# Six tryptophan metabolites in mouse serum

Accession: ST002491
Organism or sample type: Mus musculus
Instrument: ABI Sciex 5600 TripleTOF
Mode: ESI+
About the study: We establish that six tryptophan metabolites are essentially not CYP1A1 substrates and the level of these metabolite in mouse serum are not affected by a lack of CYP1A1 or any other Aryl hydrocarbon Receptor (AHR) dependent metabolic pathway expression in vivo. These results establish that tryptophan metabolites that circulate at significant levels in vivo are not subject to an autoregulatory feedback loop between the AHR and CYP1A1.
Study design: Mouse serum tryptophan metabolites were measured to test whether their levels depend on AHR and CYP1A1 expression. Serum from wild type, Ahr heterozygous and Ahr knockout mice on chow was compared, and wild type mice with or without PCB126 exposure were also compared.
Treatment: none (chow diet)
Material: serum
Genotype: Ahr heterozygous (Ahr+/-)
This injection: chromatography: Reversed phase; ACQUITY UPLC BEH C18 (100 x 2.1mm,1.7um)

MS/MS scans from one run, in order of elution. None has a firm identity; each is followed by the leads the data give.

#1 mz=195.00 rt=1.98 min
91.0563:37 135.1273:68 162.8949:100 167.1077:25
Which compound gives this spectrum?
Likely inorganic or metal-containing ion. This scan alone may not settle the call.

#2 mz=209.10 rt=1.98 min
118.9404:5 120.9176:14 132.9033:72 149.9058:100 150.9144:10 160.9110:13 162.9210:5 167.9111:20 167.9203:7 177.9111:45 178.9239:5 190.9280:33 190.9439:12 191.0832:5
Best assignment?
Likely inorganic or metal-containing ion.

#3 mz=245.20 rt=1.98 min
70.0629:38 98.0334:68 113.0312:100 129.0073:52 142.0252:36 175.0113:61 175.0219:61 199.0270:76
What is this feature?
Likely inorganic or metal-containing ion. This scan alone may not settle the call.

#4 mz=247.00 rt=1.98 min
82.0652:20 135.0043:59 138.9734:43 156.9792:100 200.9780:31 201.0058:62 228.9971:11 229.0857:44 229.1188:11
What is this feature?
Likely inorganic or metal-containing ion. This scan alone may not settle the call.

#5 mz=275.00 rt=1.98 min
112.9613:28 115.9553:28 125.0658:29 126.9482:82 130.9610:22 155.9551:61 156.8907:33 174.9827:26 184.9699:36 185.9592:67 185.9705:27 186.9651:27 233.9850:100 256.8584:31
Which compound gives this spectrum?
Likely inorganic or metal-containing ion. This scan alone may not settle the call.

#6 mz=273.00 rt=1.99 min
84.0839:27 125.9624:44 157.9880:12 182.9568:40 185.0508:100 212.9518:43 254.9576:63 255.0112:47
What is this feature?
Likely inorganic or metal-containing ion. This scan alone may not settle the call.

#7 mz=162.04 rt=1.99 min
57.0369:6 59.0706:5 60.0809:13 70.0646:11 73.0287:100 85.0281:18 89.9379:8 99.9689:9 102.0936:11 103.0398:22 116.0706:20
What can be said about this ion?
By mass alone: 85.0281 C4H5O2+, 73.0287 C3H5O2+. Possible markers: 85.0281 (the acylcarnitine marker).

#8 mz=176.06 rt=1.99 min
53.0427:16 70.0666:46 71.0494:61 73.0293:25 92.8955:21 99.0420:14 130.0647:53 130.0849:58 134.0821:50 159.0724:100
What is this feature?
Likely inorganic or metal-containing ion. This scan alone may not settle the call.

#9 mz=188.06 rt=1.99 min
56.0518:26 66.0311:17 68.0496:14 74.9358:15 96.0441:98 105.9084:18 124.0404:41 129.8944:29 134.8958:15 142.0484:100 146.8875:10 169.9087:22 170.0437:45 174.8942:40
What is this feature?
Likely inorganic or metal-containing ion. This scan alone may not settle the call.

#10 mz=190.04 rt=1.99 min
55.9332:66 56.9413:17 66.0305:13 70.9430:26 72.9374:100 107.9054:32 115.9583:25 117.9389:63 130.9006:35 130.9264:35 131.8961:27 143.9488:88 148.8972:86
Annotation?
Likely inorganic or metal-containing ion. This scan alone may not settle the call.

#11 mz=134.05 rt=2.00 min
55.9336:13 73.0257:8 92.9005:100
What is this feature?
Likely inorganic or metal-containing ion.

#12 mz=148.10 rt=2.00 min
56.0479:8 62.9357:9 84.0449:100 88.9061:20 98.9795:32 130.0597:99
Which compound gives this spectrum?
Likely inorganic or metal-containing ion. This scan alone may not settle the call.

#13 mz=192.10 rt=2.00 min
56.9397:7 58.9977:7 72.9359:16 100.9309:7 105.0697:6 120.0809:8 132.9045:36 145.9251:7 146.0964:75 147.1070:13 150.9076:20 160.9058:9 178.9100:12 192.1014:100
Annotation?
Likely inorganic or metal-containing ion. This scan alone may not settle the call.

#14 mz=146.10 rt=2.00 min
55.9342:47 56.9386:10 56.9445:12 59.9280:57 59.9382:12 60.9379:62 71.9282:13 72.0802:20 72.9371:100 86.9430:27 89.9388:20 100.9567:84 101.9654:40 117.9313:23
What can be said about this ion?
Likely inorganic or metal-containing ion.

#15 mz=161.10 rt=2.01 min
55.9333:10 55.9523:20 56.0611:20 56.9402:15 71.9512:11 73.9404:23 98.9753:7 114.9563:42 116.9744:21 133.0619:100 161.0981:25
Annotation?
Likely inorganic or metal-containing ion. This scan alone may not settle the call.
